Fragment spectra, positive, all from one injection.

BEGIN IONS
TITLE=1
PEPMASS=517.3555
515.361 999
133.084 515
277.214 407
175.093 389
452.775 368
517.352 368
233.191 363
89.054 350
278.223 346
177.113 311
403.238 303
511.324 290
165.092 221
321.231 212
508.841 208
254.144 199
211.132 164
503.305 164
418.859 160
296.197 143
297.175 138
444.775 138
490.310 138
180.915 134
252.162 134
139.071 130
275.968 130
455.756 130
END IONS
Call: Best ion formula, uncertain: C28H51O8+. What was isolated is the M+2 isotope of that ion. Retention time: 12.0 min.

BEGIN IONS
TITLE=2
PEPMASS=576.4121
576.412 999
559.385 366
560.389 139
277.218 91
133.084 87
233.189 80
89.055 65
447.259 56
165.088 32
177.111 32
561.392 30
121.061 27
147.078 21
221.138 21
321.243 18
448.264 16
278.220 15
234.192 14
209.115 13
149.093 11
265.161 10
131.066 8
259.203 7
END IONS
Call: [M+NH4]+ of C30H54O9, probably Anapoe-X-114, CC(C)(C)CC(C)(C)c1ccc(OCCOCCOCCOCCOCCOCCOCCOCCO)cc1. Retention time: 12.0 min.
Ranked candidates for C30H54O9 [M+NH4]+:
- Anapoe-X-114, CC(C)(C)CC(C)(C)c1ccc(OCCOCCOCCOCCOCCOCCOCCOCCO)cc1, p=0.75
- CCCCCCCCc1ccc(OCCOCCOCCOCCOCCOCCOCCOCCO)cc1, p=0.04
- not listed, p=0.21
Annotated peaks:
- 576.412 C30H58NO9+ (precursor)
- 559.385 C30H55O9+ (loss of NH3)
- 447.259 C22H39O9+ from *c1ccc(OCCOCCOCCOCCOCCOCCOCCOCCO)cc1
- 221.138 C10H21O5+ from *CCOCCOCCOCCOCCO

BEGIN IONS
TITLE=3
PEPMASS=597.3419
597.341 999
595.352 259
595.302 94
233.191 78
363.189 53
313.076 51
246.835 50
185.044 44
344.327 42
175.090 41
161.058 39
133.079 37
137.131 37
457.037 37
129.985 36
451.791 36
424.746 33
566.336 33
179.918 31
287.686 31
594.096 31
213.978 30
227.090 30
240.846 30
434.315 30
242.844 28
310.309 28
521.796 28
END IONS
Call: Ion formula C30H54KO9+; adduct and structure open. Another ion of the same compound would help confirm this. Retention time: 12.0 min.

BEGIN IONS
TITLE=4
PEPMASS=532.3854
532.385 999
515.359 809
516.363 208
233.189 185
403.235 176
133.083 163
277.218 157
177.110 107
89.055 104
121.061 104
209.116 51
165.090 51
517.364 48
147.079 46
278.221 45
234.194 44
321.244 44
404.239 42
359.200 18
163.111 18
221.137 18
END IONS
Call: [M+NH4]+ of C28H50O8, probably CC(C)(C)CC(C)(C)c1ccc(OCCOCCOCCOCCOCCOCCOCCO)cc1. Retention time: 12.0 min.
Ranked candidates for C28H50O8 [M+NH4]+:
- CC(C)(C)CC(C)(C)c1ccc(OCCOCCOCCOCCOCCOCCOCCO)cc1, p=0.76
- CCCCCC(C)(C)c1ccc(OCCOCCOCCOCCOCCOCCOCCO)cc1, p=0.04
- not listed, p=0.20
Annotated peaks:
- 532.385 C28H54NO8+ (precursor)
- 515.359 C28H51O8+ (loss of NH3)
- 403.235 C20H35O8+ from *c1ccc(OCCOCCOCCOCCOCCOCCOCCO)cc1
- 209.116 C12H17O3+
- 165.090 C10H13O2+
- 147.079 C10H11O+

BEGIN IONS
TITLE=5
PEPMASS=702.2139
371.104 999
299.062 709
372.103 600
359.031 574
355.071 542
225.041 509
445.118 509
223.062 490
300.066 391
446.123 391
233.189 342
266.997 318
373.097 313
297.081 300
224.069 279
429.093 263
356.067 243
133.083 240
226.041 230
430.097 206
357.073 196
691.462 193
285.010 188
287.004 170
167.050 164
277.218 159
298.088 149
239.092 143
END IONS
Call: Reads as siloxane background ion. Retention time: 12.0 min.

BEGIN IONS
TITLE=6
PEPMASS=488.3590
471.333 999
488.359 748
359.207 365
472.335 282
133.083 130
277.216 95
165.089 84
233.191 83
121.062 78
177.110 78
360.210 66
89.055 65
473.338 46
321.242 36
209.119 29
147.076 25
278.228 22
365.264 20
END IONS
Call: [M+NH4]+ of C26H46O7, probably CC(C)(C)CC(C)(C)c1ccc(OCCOCCOCCOCCOCCOCCO)cc1. Class: Benzene and substituted derivatives. Retention time: 12.0 min.
Ranked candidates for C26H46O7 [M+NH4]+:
- CC(C)(C)CC(C)(C)c1ccc(OCCOCCOCCOCCOCCOCCO)cc1, p=0.76
- not listed, p=0.24
Annotated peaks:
- 488.359 C26H50NO7+ (precursor)
- 471.333 C26H47O7+ (loss of NH3)
- 359.207 C18H31O7+ from *c1ccc(OCCOCCOCCOCCOCCOCCO)cc1

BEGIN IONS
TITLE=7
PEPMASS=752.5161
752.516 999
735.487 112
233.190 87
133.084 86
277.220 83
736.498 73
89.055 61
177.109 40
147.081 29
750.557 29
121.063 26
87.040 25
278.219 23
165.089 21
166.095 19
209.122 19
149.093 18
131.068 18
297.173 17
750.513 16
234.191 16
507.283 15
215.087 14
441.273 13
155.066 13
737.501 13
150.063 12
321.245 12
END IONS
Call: Ion C38H74NO13+, likely [M+NH4]+ of C38H70O13; structure open. This scan alone may not settle the call. Retention time: 12.1 min.
Annotated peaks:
- 735.487 C38H71O13+ (loss of NH3)
- 507.283 C24H43O11+
- 165.089 C10H13O2+
- 147.081 C10H11O+

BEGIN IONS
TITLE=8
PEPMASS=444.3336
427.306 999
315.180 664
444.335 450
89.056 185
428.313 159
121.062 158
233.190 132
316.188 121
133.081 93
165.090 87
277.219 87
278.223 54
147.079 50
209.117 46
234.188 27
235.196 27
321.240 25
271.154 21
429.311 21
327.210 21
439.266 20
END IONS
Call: [M+NH4]+ of C24H42O6, probably CC(C)(C)CC(C)(C)c1ccc(OCCOCCOCCOCCOCCO)cc1. Class: Benzene and substituted derivatives. Retention time: 12.1 min.
Ranked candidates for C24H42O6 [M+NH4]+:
- CC(C)(C)CC(C)(C)c1ccc(OCCOCCOCCOCCOCCO)cc1, p=0.74
- CCCCCC(C)(C)c1ccc(OCCOCCOCCOCCOCCO)cc1, p=0.05
- not listed, p=0.21
Annotated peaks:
- 444.335 C24H46NO6+ (precursor)
- 427.306 C24H43O6+ (loss of NH3)
- 315.180 C16H27O6+ from *c1ccc(OCCOCCOCCOCCOCCO)cc1
- 209.117 C12H17O3+
- 165.090 C10H13O2+
- 147.079 C10H11O+

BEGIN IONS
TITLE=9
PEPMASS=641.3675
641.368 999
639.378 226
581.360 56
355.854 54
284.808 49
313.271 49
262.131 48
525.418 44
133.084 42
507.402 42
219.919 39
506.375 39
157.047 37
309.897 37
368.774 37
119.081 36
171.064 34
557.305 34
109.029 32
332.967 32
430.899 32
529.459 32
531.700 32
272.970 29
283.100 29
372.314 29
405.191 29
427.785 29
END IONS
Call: Best ion formula, uncertain: C32H58KO10+. Another ion of the same compound would help confirm this. Retention time: 12.1 min.

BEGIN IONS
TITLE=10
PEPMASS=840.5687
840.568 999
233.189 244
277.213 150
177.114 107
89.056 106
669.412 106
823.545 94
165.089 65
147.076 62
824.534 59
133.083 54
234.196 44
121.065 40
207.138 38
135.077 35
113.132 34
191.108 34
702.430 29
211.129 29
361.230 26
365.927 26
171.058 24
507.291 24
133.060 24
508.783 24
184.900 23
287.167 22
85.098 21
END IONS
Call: Ion formula C42H82NO15+; adduct and structure open. This scan alone may not settle the call. Retention time: 12.2 min.
Annotated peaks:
- 840.568 C42H82NO15+ (precursor)
- 824.534 C41H78NO15+ (loss of CH4)
- 823.545 C42H79O15+ (loss of NH3)
- 702.430 C32H64NO15+
- 277.213 C18H29O2+
- 207.138 C13H19O2+
- 113.132 C8H17+

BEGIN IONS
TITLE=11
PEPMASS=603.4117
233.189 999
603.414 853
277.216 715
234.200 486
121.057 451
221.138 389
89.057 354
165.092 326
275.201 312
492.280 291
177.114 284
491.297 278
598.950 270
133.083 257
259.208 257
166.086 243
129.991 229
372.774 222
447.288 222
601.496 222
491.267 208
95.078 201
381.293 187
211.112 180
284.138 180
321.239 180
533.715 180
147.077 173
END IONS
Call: Best ion formula, uncertain: C32H59O10+. This scan alone may not settle the call. Some main peaks are unassigned, so the spectrum may be mixed. Retention time: 12.2 min.

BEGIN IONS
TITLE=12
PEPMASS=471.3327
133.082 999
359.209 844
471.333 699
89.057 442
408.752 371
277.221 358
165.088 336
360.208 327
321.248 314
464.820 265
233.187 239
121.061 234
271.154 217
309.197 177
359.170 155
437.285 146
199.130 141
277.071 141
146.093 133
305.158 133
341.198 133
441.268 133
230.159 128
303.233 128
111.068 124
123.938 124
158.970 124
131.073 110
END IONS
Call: Best ion formula, uncertain: C26H47O7+. Some main peaks are unassigned, so the spectrum may be mixed. Retention time: 12.2 min.

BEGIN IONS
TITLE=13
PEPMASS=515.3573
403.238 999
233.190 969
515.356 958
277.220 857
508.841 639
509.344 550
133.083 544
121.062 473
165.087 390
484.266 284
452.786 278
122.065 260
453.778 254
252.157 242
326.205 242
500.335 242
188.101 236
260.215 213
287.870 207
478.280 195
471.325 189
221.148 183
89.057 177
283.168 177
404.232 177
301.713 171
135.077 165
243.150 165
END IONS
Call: Best ion formula, uncertain: C28H51O8+. This scan alone may not settle the call. Some main peaks are unassigned, so the spectrum may be mixed. Retention time: 12.2 min.

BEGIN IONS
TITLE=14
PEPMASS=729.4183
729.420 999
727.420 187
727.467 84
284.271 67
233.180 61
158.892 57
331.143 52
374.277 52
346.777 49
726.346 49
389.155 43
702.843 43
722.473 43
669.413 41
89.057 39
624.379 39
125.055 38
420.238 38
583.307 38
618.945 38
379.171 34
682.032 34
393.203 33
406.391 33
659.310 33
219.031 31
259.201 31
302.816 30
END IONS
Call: Best ion formula, uncertain: C36H66KO12+. Another ion of the same compound would help confirm this. Retention time: 12.3 min.

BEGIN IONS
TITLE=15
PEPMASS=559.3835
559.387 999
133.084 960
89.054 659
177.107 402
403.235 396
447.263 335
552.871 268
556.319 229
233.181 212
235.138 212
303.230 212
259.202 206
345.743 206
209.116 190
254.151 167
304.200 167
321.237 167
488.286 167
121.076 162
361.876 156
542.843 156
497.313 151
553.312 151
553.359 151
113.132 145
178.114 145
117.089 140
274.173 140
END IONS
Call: Best ion formula, uncertain: C30H55O9+. This scan alone may not settle the call. Some main peaks are unassigned, so the spectrum may be mixed. Retention time: 12.3 min.

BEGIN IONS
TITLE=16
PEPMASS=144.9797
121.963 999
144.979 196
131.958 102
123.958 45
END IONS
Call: Reads as inorganic or metal-containing ion. This scan alone may not settle the call. Retention time: 12.4 min.

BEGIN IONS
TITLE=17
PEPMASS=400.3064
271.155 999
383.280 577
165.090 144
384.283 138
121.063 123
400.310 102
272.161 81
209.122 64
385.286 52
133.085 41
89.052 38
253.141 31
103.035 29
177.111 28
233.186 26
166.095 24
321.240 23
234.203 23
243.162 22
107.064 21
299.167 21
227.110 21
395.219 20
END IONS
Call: Tentatively Triton X-45(n=4), CC(C)(C)CC(C)(C)c1ccc(OCCOCCOCCOCCO)cc1 (C22H38O5, [M+NH4]+). Class: Benzene and substituted derivatives. Retention time: 12.4 min.
Ranked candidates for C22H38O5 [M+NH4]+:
- Triton X-45(n=4), CC(C)(C)CC(C)(C)c1ccc(OCCOCCOCCOCCO)cc1, p=0.67
- CCCCCC(C)(C)c1ccc(OCCOCCOCCOCCO)cc1, p=0.03
- not listed, p=0.30
Annotated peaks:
- 383.280 C22H39O5+ (loss of NH3)
- 271.155 C14H23O5+
- 165.090 C10H13O2+

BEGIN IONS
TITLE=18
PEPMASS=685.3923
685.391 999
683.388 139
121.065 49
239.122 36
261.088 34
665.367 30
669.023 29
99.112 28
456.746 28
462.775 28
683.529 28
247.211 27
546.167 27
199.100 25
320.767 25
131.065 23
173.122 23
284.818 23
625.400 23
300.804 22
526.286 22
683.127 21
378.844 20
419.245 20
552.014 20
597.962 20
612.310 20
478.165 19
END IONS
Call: Best ion formula, uncertain: C34H62KO11+. Another ion of the same compound would help confirm this. Retention time: 12.4 min.

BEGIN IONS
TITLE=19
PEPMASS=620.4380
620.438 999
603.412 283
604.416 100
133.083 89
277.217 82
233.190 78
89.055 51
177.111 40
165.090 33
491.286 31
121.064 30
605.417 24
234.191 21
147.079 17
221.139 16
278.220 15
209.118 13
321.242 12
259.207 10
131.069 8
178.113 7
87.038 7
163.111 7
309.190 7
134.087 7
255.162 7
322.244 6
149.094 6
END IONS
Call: Tentatively Igepal CA, CC(C)(C)CC(C)(C)c1ccc(OCCOCCOCCOCCOCCOCCOCCOCCOCCO)cc1 (C32H58O10, [M+NH4]+). Class: Benzene and substituted derivatives. Retention time: 12.5 min.
Ranked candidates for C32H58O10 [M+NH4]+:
- Igepal CA, CC(C)(C)CC(C)(C)c1ccc(OCCOCCOCCOCCOCCOCCOCCOCCOCCO)cc1, p=0.60
- CCCCCCCCc1ccc(OCCOCCOCCOCCOCCOCCOCCOCCOCCO)cc1, p=0.13
- not listed, p=0.27
Annotated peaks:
- 620.438 C32H62NO10+ (precursor)
- 603.412 C32H59O10+ (loss of NH3)
- 491.286 C24H43O10+
- 321.242 C20H33O3+
- 277.217 C18H29O2+
- 221.139 C10H21O5+
- 209.118 C12H17O3+
- 165.090 C10H13O2+
- 147.079 C10H11O+

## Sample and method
Sample origin: Citrus sinensis
Acquired on: maXis 4G
Study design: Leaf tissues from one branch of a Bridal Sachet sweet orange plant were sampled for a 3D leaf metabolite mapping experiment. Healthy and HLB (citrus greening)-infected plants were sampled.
Sample: material: leaf; extract: ethanol (100%)
Study: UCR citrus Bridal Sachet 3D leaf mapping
Tags: citrus, orange, HLB, greening, leaf
